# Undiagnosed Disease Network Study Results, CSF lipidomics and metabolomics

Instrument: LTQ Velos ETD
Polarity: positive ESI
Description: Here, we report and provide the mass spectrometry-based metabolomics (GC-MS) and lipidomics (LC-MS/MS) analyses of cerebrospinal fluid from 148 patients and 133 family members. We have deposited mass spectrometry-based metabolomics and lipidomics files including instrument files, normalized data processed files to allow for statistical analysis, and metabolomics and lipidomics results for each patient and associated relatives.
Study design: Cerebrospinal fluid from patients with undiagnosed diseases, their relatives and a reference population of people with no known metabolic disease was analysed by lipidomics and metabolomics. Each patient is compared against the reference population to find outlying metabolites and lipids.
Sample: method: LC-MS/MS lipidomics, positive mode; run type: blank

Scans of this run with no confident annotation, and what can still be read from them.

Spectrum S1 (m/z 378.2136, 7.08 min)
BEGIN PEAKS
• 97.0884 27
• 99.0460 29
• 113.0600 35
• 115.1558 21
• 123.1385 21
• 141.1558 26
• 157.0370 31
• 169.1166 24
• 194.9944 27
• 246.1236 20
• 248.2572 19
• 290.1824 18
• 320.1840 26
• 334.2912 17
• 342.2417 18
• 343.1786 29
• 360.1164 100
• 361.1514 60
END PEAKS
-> Losses from the precursor: H2O + NH3 to 343.1786. No formula scored well. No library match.

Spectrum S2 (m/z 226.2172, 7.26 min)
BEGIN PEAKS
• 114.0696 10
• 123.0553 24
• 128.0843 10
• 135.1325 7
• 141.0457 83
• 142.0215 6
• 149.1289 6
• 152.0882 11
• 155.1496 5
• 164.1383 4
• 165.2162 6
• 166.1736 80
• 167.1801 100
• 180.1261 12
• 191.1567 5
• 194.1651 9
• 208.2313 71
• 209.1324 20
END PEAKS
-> Tentative composition C14H28NO+. Some main peaks are unassigned, so the spectrum may be mixed.

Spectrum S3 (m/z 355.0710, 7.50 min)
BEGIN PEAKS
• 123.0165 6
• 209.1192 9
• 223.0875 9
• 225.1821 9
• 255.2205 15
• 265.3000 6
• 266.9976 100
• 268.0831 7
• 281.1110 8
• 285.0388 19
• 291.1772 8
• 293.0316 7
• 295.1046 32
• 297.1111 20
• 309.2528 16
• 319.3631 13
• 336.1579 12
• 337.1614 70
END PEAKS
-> Reads as siloxane background ion. A better scan would help confirm this.

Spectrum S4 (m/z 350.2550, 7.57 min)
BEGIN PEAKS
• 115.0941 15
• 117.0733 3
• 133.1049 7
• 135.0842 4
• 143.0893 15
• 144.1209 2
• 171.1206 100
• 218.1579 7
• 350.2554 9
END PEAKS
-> Tentative formulas, best first: C18H40NOS2+ (score 0.11, explains 81%). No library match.

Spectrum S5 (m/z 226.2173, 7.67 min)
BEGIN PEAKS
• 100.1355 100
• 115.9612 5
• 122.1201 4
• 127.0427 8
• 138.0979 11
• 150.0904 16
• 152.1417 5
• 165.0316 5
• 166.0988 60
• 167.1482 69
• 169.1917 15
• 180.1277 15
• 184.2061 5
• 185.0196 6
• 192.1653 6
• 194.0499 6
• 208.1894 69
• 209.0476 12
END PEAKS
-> Tentative composition C14H28NO+. A better scan would help confirm this. Some main peaks are unassigned, so the spectrum may be mixed.

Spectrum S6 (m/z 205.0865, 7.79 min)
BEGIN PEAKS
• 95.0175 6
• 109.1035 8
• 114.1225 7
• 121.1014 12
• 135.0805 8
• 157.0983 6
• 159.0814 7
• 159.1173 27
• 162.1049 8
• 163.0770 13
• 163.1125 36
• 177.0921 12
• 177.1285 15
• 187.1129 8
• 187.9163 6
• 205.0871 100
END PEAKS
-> Tentative composition C12H13O3+. A better scan would help confirm this.

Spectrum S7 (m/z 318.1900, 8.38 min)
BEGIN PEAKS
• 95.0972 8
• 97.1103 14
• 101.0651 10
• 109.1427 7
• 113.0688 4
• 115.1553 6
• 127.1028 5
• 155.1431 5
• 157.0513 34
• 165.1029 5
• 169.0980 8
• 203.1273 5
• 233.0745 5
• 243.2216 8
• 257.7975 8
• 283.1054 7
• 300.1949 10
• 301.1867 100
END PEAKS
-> Composition C15H28NO6+; not identified further. A better scan would help confirm this.
Assigned peaks: 203.1273 = C10H19O4+; 155.1431 = C10H19O+

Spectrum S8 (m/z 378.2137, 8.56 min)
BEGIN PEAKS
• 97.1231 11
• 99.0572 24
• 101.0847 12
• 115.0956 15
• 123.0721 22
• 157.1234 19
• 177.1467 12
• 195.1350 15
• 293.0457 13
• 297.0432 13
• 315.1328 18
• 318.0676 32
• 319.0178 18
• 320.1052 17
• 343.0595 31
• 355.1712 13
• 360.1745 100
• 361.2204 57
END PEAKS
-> Fragments with one fitting formula: 157.1234 C9H17O2+. No formula scored well. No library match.

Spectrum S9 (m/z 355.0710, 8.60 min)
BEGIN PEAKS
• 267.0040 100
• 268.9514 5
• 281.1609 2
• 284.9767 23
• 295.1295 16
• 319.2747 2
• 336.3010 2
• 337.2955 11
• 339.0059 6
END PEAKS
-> Reads as siloxane background ion.

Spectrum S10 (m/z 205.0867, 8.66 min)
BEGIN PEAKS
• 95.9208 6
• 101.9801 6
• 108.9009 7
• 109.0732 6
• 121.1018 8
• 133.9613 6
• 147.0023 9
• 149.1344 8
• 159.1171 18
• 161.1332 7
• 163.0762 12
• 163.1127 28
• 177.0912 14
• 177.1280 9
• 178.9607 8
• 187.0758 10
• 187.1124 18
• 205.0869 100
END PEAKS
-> Tentative composition C12H13O3+. A better scan would help confirm this.

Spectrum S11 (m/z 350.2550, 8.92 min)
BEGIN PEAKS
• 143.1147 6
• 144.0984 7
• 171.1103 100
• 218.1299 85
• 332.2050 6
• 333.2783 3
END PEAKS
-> No formula scored well. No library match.

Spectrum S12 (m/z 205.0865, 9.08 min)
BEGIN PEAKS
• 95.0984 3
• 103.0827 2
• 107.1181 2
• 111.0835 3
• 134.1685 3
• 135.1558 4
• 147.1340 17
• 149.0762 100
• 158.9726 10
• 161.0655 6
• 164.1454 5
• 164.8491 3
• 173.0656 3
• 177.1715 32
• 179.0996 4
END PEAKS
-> Tentative composition C12H13O3+. A better scan would help confirm this. Some main peaks are unassigned, so the spectrum may be mixed.

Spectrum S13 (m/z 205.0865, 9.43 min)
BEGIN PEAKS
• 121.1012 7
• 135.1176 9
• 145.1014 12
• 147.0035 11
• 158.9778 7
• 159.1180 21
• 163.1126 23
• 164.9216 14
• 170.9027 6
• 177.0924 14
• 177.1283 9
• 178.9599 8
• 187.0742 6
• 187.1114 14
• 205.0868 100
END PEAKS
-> Tentative composition C12H13O3+. A better scan would help confirm this.

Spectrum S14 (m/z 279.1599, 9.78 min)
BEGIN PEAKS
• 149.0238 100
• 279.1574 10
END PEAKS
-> Likely formula C16H22O4 ([M+H]+, ion C16H23O4+). Likely class: Benzene and substituted derivatives. A better scan would help confirm this.
Structure candidates for C16H22O4 [M+H]+, most likely first: Dibutyl phthalate, CCCCOC(=O)c1ccccc1C(=O)OCCCC (0.26); Diisobutyl phthalate, CC(C)COC(=O)c1ccccc1C(=O)OCC(C)C (0.06); Octyl hydrogen phthalate, CCCCCCCCOC(=O)c1ccccc1C(=O)O (0.05); Butyl isobutyl phthalate, CCCCOC(=O)c1ccccc1C(=O)OCC(C)C (0.03); not listed (0.60)
Assigned peaks: 279.1574 = precursor; 149.0238 = C8H5O3+

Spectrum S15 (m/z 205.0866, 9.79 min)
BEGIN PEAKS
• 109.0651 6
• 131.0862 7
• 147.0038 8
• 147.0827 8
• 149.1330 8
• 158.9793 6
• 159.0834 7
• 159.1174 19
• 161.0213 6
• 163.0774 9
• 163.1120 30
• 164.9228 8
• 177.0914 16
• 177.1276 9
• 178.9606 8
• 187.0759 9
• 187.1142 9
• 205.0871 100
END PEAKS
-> Composition C12H13O3+; not identified further. A better scan would help confirm this.

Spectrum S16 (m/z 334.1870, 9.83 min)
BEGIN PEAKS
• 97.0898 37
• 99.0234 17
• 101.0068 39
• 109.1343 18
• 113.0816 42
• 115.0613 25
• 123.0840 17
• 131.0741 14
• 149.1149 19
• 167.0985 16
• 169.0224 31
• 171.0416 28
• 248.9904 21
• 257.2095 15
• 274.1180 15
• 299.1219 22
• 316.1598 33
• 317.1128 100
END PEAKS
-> Fragments with one fitting formula: 113.0816 C4H9N4+. No formula scored well. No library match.

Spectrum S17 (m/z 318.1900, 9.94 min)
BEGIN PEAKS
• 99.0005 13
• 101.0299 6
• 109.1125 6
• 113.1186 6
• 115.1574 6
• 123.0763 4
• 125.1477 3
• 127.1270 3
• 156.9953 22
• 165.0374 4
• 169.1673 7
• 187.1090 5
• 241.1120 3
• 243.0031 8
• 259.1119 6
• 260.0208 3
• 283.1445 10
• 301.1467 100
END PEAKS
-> Composition C15H28NO6+; not identified further. A better scan would help confirm this. Some main peaks are unassigned, so the spectrum may be mixed.

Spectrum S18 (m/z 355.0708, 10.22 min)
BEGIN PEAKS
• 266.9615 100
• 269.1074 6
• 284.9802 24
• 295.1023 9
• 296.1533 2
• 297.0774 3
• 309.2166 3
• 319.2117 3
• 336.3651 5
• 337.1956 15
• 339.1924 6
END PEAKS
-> Reads as siloxane background ion. A better scan would help confirm this.

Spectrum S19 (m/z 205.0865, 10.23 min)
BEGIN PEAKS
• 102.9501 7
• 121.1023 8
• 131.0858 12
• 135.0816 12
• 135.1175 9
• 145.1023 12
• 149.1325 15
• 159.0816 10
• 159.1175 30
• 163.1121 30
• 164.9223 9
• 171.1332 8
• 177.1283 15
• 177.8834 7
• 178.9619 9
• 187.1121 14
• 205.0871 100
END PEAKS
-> Tentative composition C12H13O3+. A better scan would help confirm this.

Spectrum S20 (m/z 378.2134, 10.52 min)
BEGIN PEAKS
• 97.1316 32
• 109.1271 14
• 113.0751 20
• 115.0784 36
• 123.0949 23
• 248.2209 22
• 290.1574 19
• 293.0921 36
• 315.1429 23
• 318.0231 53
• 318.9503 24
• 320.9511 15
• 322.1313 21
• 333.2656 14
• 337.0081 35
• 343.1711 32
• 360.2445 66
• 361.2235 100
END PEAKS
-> No formula scored well. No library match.

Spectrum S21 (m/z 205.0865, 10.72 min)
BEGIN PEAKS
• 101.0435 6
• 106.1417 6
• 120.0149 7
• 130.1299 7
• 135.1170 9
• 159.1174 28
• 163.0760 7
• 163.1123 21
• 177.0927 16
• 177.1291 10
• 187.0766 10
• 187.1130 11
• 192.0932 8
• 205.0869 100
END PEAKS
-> Tentative composition C12H13O3+.

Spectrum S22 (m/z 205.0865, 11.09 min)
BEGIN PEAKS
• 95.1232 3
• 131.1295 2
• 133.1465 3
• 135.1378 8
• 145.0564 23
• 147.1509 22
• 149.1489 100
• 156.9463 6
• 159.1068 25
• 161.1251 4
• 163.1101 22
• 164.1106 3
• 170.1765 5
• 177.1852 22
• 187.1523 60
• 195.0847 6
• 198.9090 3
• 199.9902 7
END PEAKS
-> Tentative composition C12H13O3+. A better scan would help confirm this. Some main peaks are unassigned, so the spectrum may be mixed.

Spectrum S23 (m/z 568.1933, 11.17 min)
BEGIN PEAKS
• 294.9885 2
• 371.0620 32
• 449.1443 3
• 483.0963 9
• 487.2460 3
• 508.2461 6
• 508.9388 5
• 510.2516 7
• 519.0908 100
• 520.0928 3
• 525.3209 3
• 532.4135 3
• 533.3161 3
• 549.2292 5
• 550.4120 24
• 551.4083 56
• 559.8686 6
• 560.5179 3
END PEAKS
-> Reads as siloxane background ion. A better scan would help confirm this.

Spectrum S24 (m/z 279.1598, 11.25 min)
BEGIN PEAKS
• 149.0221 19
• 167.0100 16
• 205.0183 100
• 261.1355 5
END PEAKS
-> Tentative composition C16H23O4+. Some main peaks are unassigned, so the spectrum may be mixed.

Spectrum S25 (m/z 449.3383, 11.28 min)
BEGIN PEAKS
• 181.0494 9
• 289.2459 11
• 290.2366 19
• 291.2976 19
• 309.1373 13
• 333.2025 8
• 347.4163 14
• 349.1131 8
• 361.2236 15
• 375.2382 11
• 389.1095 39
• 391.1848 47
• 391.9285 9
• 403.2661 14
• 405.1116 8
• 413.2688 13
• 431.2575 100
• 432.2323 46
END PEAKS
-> Tentative composition C26H45N2O4+. A better scan would help confirm this. Some main peaks are unassigned, so the spectrum may be mixed.
